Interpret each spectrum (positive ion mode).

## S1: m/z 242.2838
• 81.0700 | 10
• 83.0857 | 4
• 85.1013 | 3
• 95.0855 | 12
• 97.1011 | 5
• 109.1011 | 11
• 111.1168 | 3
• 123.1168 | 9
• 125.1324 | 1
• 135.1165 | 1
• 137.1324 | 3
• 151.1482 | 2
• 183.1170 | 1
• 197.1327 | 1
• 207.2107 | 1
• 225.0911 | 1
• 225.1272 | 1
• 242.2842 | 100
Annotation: By mass alone: 85.1013 C6H13+. Formula: undetermined. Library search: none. It comes off at 602 s.

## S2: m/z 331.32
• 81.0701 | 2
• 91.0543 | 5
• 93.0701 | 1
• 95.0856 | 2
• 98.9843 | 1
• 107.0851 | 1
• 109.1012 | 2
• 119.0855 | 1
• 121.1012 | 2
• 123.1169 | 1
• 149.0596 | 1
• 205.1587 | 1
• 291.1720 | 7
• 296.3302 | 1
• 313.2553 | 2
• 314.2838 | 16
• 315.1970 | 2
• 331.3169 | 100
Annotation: By mass alone: 123.1169 C9H15+, 121.1012 C9H13+, 119.0855 C9H11+, 109.1012 C8H13+, 95.0856 C7H11+, 93.0701 C7H9+, 91.0543 C7H7+, 81.0701 C6H9+. Often a marker: 91.0543 (benzyl or tropylium); isomers are possible. Formula: undetermined. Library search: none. It comes off at 602 s.

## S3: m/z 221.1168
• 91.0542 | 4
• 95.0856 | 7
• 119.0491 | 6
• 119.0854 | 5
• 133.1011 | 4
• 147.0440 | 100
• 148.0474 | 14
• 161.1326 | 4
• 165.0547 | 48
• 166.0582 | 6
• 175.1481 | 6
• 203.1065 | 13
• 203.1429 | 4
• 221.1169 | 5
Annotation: By mass alone: 95.0856 C7H11+. Formula: undetermined. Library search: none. It comes off at 602 s.

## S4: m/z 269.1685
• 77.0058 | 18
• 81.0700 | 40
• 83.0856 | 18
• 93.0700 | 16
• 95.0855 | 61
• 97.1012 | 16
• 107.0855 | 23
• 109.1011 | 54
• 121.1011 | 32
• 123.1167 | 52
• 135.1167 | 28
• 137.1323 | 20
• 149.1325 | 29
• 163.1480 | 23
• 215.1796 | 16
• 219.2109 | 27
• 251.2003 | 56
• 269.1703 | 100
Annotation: By mass alone: 149.1325 C11H17+, 123.1167 C9H15+, 121.1011 C9H13+, 109.1011 C8H13+, 107.0855 C8H11+, 97.1012 C7H13+, 95.0855 C7H11+, 93.0700 C7H9+, 83.0856 C6H11+, 81.0700 C6H9+. Formula: undetermined. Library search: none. It comes off at 603 s.

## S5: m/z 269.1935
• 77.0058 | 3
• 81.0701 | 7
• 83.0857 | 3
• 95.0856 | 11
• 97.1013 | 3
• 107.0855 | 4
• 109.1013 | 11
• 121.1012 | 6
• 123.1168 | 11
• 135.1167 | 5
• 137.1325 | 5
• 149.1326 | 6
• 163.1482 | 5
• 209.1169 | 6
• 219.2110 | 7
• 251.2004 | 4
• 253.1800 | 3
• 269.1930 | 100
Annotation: By mass alone: 163.1482 C12H19+, 149.1326 C11H17+, 137.1325 C10H17+, 135.1167 C10H15+, 123.1168 C9H15+, 121.1012 C9H13+, 109.1013 C8H13+, 107.0855 C8H11+, 97.1013 C7H13+, 95.0856 C7H11+, 83.0857 C6H11+, 81.0701 C6H9+. Formula: undetermined. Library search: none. It comes off at 604 s.

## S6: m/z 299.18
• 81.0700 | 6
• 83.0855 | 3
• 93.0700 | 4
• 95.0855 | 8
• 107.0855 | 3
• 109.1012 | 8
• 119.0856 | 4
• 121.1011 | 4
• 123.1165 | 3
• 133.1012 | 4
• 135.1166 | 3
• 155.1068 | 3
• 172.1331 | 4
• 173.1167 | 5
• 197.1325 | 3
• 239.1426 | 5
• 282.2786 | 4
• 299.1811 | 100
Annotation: By mass alone: 133.1012 C10H13+, 121.1011 C9H13+, 119.0856 C9H11+, 109.1012 C8H13+, 107.0855 C8H11+, 95.0855 C7H11+, 93.0700 C7H9+, 83.0855 C6H11+, 81.0700 C6H9+. Formula: undetermined. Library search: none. It comes off at 604 s.

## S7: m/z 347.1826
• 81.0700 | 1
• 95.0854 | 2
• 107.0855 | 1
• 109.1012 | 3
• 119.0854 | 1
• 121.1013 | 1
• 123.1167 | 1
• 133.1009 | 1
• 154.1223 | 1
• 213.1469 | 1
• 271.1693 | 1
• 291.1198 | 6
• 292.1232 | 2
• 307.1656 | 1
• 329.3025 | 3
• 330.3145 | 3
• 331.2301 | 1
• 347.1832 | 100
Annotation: By mass alone: 123.1167 C9H15+, 121.1013 C9H13+, 109.1012 C8H13+, 107.0855 C8H11+, 95.0854 C7H11+, 81.0700 C6H9+. Formula: undetermined. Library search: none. It comes off at 605 s.

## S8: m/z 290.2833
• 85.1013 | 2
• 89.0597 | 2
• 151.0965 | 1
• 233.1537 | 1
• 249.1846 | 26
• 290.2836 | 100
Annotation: By mass alone: 89.0597 C4H9O2+, 85.1013 C6H13+. Formula: undetermined. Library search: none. It comes off at 605 s.

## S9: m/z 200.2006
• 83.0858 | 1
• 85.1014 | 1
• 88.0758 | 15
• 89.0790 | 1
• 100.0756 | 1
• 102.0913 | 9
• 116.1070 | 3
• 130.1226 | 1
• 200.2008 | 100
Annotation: By mass alone: 88.0758 C4H10NO+. Formula: undetermined. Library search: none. It comes off at 606 s.

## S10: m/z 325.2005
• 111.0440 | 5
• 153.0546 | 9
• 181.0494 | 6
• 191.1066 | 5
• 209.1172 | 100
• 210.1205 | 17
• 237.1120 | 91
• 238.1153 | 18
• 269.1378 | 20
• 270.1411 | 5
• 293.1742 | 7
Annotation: Formula: undetermined. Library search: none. It comes off at 606 s.

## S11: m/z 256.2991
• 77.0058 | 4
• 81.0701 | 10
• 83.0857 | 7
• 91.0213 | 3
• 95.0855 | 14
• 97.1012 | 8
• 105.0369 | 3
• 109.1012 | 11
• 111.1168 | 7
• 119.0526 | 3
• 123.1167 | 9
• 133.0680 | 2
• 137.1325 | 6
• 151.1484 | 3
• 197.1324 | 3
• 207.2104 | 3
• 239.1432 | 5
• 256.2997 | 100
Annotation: Formula: undetermined. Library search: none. It comes off at 606 s.

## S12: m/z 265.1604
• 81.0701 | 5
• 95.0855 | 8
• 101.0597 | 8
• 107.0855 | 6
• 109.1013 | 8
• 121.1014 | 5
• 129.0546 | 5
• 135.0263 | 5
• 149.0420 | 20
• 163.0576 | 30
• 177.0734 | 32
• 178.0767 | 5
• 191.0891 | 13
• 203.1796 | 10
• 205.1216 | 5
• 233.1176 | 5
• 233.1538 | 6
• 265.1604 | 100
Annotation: By mass alone: 121.1014 C9H13+, 109.1013 C8H13+, 107.0855 C8H11+, 95.0855 C7H11+, 81.0701 C6H9+. Formula: undetermined. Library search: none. It comes off at 606 s.

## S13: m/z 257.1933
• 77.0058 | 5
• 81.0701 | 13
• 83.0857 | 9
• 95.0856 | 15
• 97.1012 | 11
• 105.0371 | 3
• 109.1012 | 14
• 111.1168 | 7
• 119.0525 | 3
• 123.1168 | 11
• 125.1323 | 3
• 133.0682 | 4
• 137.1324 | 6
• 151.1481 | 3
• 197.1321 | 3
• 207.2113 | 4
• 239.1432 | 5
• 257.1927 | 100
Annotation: By mass alone: 151.1481 C11H19+, 137.1324 C10H17+, 125.1323 C9H17+, 123.1168 C9H15+, 111.1168 C8H15+, 109.1012 C8H13+, 97.1012 C7H13+, 95.0856 C7H11+, 83.0857 C6H11+, 81.0701 C6H9+. Formula: undetermined. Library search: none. It comes off at 606 s.

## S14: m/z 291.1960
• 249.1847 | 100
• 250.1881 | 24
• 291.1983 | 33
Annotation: Formula: undetermined. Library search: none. It comes off at 607 s.

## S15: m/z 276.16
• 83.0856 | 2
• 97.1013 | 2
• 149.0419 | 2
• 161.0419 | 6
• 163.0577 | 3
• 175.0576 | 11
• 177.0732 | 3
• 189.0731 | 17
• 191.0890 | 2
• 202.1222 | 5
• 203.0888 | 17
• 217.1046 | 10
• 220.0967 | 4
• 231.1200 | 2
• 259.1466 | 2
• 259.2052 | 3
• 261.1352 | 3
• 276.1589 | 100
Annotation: By mass alone: 97.1013 C7H13+, 83.0856 C6H11+. Formula: undetermined. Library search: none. It comes off at 607 s.

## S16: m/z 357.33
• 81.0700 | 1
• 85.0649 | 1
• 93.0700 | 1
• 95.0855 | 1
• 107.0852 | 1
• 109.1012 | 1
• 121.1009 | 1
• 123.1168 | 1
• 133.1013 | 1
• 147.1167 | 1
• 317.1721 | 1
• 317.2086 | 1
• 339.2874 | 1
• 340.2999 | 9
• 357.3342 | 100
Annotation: By mass alone: 133.1013 C10H13+, 123.1168 C9H15+, 109.1012 C8H13+, 95.0855 C7H11+, 93.0700 C7H9+, 81.0700 C6H9+. Formula: undetermined. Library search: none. It comes off at 608 s.

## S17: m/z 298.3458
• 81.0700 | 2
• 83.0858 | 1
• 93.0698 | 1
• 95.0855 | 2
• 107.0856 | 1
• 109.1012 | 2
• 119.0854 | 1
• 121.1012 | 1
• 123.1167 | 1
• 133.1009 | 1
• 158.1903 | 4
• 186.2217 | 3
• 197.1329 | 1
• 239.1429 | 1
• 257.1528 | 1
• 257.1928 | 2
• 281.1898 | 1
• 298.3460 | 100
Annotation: By mass alone: 158.1903 C10H24N+, 95.0855 C7H11+, 93.0698 C7H9+, 83.0858 C6H11+, 81.0700 C6H9+. Formula: undetermined. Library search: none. It comes off at 608 s.

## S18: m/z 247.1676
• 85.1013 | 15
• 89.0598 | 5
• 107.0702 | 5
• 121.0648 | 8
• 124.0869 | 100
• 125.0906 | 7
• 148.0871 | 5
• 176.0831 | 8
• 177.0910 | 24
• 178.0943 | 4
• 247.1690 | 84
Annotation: Possibly a dimer of the ion at 124.0869. By mass alone: 89.0598 C4H9O2+, 85.1013 C6H13+. Formula: undetermined. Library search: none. It comes off at 609 s.

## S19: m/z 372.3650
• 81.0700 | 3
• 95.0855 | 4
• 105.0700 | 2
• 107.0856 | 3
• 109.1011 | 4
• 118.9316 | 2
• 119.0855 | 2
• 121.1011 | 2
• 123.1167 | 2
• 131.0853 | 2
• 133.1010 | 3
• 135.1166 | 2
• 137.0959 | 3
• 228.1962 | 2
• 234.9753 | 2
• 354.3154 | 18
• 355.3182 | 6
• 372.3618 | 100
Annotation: By mass alone: 123.1167 C9H15+, 121.1011 C9H13+, 119.0855 C9H11+, 109.1011 C8H13+, 107.0856 C8H11+, 105.0700 C8H9+, 95.0855 C7H11+, 81.0700 C6H9+. Formula: undetermined. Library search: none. It comes off at 610 s.

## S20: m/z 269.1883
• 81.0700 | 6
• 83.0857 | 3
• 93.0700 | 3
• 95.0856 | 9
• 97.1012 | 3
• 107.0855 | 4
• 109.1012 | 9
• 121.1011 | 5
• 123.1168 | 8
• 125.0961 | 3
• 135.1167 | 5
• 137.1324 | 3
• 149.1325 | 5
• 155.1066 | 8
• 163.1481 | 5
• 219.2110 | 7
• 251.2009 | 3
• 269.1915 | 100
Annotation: By mass alone: 163.1481 C12H19+, 149.1325 C11H17+, 137.1324 C10H17+, 135.1167 C10H15+, 123.1168 C9H15+, 121.1011 C9H13+, 109.1012 C8H13+, 107.0855 C8H11+, 97.1012 C7H13+, 95.0856 C7H11+, 93.0700 C7H9+, 83.0857 C6H11+, 81.0700 C6H9+. Formula: undetermined. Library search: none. It comes off at 610 s.

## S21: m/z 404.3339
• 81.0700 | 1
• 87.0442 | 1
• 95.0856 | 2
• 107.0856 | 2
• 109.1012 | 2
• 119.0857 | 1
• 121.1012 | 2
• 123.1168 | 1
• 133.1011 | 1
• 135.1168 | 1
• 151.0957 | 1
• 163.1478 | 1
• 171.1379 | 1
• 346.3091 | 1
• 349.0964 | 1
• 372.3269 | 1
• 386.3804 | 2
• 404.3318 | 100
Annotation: By mass alone: 135.1168 C10H15+, 133.1011 C10H13+, 123.1168 C9H15+, 121.1012 C9H13+, 119.0857 C9H11+, 109.1012 C8H13+, 107.0856 C8H11+, 95.0856 C7H11+, 87.0442 C4H7O2+, 81.0700 C6H9+. Formula: undetermined. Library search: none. It comes off at 611 s.

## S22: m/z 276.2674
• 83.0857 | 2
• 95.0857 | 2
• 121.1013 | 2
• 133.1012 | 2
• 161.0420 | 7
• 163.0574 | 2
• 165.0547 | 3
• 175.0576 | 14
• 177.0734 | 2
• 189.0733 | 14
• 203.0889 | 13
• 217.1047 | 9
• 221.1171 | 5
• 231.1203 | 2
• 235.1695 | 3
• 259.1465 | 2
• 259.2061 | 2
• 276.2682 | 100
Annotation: By mass alone: 133.1012 C10H13+, 121.1013 C9H13+, 95.0857 C7H11+, 83.0857 C6H11+. Formula: undetermined. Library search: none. It comes off at 611 s.

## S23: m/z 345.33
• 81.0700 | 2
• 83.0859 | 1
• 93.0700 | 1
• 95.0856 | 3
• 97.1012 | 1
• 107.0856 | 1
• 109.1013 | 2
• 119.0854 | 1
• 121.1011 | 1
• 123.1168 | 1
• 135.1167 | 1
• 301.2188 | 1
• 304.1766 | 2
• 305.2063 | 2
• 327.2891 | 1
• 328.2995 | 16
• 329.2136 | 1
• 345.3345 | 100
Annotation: By mass alone: 123.1168 C9H15+, 121.1011 C9H13+, 119.0854 C9H11+, 109.1013 C8H13+, 107.0856 C8H11+, 97.1012 C7H13+, 95.0856 C7H11+, 93.0700 C7H9+, 83.0859 C6H11+, 81.0700 C6H9+. Formula: undetermined. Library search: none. It comes off at 611 s.

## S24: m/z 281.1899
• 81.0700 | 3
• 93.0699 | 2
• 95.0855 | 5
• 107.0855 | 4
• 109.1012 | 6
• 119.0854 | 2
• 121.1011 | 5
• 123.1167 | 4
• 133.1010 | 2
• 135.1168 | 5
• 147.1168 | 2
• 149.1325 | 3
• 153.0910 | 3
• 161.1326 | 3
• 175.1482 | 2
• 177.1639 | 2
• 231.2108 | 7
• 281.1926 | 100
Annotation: By mass alone: 161.1326 C12H17+, 149.1325 C11H17+, 147.1168 C11H15+, 135.1168 C10H15+, 123.1167 C9H15+, 121.1011 C9H13+, 109.1012 C8H13+, 107.0855 C8H11+, 95.0855 C7H11+, 93.0699 C7H9+, 81.0700 C6H9+. Formula: undetermined. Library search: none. It comes off at 612 s.

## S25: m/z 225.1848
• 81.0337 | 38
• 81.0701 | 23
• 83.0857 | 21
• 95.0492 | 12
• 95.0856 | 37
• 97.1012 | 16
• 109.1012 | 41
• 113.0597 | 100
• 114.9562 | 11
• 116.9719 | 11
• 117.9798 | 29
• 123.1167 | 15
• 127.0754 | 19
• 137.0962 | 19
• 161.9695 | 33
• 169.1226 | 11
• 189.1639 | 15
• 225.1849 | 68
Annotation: By mass alone: 123.1167 C9H15+, 109.1012 C8H13+, 97.1012 C7H13+, 95.0856 C7H11+, 83.0857 C6H11+, 81.0701 C6H9+. Formula: undetermined. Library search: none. It comes off at 612 s.

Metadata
Source given for the study: environmental samples
Instrument: Q Exactive
Preparation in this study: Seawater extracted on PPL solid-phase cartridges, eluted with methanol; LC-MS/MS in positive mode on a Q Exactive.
Material: seawater dissolved organic matter
Method: positive mode
Extract: PPL solid-phase extraction
Project: Marine DOM Hawaii K-Bay Survey
MassIVE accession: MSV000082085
